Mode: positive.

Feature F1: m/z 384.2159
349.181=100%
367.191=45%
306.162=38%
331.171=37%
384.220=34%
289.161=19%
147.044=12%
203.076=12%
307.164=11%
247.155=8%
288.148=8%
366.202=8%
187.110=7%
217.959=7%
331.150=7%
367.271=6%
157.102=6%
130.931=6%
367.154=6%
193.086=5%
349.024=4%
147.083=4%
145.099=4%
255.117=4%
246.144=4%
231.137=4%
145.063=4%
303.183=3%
Best ion formula, uncertain: C23H30NO4+. Eluted at 0.6 min.
Assigned peaks: 147.044 = C9H7O2+ | 157.102 = C12H13+ | 193.086 = C11H13O3+ loss of C12H17NO | 306.162 = C21H22O2+• | 331.171 = C23H23O2+ loss of 2 H2O + NH3 | 349.181 = C23H25O3+ loss of H2O + NH3 | 367.191 = C23H27O4+ loss of NH3 | 384.220 = C23H30NO4+ precursor

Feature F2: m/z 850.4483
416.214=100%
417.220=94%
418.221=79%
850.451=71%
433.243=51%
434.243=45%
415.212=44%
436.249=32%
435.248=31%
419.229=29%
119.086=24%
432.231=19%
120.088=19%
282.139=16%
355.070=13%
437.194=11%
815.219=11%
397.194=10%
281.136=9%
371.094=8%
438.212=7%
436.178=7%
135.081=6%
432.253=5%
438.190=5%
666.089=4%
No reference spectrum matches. Formula: undetermined. Low-mass fragments fit 135.081 C9H11O+, 119.086 C9H11+. Eluted at 0.8 min.

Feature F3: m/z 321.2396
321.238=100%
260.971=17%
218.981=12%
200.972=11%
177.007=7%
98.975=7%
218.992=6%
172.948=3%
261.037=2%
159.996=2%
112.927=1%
Composition C18H34NaO3+; not identified further. This ion alone may not settle the call. Eluted at 1.2 min.

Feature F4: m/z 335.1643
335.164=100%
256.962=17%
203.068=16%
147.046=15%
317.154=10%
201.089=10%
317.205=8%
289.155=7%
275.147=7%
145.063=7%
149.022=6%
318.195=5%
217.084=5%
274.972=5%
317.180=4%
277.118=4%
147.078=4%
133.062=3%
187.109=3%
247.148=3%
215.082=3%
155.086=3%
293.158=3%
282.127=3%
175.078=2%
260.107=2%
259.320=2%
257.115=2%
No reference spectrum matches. Formula: undetermined. Mass differences fit H2O to 317.154. Low-mass fragments fit 155.086 C12H11+. Eluted at 0.5 min.

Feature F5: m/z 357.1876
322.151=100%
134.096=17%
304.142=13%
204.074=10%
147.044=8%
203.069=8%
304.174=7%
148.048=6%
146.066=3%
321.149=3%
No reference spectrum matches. Formula: undetermined. Mass differences fit H2O + NH3 to 322.151. Low-mass fragments fit 134.096 C9H12N+. Eluted at 0.5 min.

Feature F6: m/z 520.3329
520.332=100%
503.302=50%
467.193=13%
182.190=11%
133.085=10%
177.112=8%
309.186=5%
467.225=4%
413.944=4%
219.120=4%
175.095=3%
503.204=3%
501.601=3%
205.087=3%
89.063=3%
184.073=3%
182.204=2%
Composition C22H50NO12+; not identified further. This scan alone may not settle the call. Eluted at 0.5 min.

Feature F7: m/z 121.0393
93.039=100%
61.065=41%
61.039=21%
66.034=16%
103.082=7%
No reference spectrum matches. Formula: undetermined. Low-mass fragments fit 66.034 C4H4N+. Eluted at 0.4 min.

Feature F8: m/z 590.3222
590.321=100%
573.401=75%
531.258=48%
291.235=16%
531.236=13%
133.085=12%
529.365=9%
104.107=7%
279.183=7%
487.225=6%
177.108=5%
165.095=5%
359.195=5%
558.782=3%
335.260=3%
Best ion formula, uncertain: C30H50NNaO7P+. This scan alone may not settle the call. Eluted at 1.4 min.

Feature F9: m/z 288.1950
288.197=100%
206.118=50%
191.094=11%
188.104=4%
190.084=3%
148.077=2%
Best ion formula, uncertain: C18H26NO2+. Eluted at 0.6 min.
Assigned peaks: 191.094 = C11H13NO2+• | 206.118 = C12H16NO2+ loss of C6H10 | 288.197 = C18H26NO2+ precursor

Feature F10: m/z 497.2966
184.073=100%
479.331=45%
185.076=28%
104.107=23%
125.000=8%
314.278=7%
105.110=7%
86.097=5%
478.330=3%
Best ion formula, uncertain: C22H46N2O8P+. Eluted at 1.7 min.
Assigned peaks: 86.097 = C5H12N+ | 104.107 = C5H14NO+ | 125.000 = C2H6O4P+ | 184.073 = C5H15NO4P+

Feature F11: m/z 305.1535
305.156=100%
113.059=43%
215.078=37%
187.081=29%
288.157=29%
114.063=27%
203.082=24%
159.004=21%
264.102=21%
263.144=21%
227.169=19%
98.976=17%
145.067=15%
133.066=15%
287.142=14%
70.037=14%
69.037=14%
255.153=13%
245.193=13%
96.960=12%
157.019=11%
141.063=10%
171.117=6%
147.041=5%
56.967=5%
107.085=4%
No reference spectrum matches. Formula: undetermined. Mass differences fit H2O to 287.142, C2H2O to 263.144. Low-mass fragments fit 171.117 C13H15+, 107.085 C8H11+. Eluted at 0.6 min.

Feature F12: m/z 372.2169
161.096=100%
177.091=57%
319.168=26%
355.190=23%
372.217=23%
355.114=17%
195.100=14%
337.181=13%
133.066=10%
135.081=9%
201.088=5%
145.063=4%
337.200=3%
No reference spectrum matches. Candidate ion formulas, none certain: C22H30NO4+, score 0.85. The first would be C22H26O4 as [M+NH4]+. Assuming C22H30NO4+: fragment formulas: 355.190 C22H27O4+, 337.181 C22H25O3+, 319.168 C22H23O2+, 195.100 C11H15O3+, 177.091 C11H13O2+, 161.096 C11H13O+, 135.081 C9H11O+. Mass differences fit NH3 to 355.190, H2O + NH3 to 337.181. Eluted at 0.6 min.

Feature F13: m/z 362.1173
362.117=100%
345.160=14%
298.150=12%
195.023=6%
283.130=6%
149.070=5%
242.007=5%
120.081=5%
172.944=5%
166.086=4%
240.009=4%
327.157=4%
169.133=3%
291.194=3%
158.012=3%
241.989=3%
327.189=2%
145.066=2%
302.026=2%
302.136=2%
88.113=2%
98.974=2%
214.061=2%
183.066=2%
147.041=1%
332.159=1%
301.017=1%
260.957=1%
Best ion formula, uncertain: C17H20N3O4S+. This scan alone may not settle the call. Eluted at 0.5 min.

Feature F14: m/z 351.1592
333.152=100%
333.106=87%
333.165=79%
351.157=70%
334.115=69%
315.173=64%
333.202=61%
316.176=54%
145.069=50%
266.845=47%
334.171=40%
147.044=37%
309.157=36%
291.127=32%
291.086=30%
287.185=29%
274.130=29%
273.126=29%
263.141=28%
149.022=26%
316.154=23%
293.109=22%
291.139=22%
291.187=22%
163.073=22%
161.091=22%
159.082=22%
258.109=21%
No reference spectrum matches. Formula: undetermined. Mass differences fit C2H4O2 to 291.139. Low-mass fragments fit 161.091 C6H13N2O3+. Eluted at 0.5 min.

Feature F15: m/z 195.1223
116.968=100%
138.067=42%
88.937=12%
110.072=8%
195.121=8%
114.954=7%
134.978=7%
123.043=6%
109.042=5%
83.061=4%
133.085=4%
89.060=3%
Reads as inorganic or metal-containing ion. Eluted at 0.4 min.

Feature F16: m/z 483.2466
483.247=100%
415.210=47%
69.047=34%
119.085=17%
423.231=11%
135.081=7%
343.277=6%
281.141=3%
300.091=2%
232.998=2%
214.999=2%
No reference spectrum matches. Formula: undetermined. Low-mass fragments fit 135.081 C9H11O+, 119.085 C9H11+. Eluted at 0.7 min.

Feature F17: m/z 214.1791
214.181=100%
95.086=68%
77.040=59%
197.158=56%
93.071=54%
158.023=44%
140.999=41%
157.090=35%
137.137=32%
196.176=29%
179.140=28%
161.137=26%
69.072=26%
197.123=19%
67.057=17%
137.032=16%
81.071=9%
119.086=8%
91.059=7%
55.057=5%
Best ion formula, uncertain: C12H24NO2+. Eluted at 0.5 min.

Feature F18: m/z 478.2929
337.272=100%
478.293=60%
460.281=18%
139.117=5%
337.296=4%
Probably LPE 18:2, C23H44NO7P, as [M+H]+. Eluted at 1.4 min.
Assigned peaks: 337.272 = C21H37O3+ loss of C2H8NO4P | 460.281 = C23H43NO6P+ loss of H2O | 478.293 = C23H45NO7P+ precursor

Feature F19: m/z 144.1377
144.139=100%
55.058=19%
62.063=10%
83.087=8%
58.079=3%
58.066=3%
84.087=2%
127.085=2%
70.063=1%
Composition C8H18NO+; not identified further. This scan alone may not settle the call. Eluted at 0.4 min.

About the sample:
Run type: pooled QC
Title: Metabolomics Workbench ST000663 - GNPS - Metabolic Syndrome Plasma Lipidomics
Keywords: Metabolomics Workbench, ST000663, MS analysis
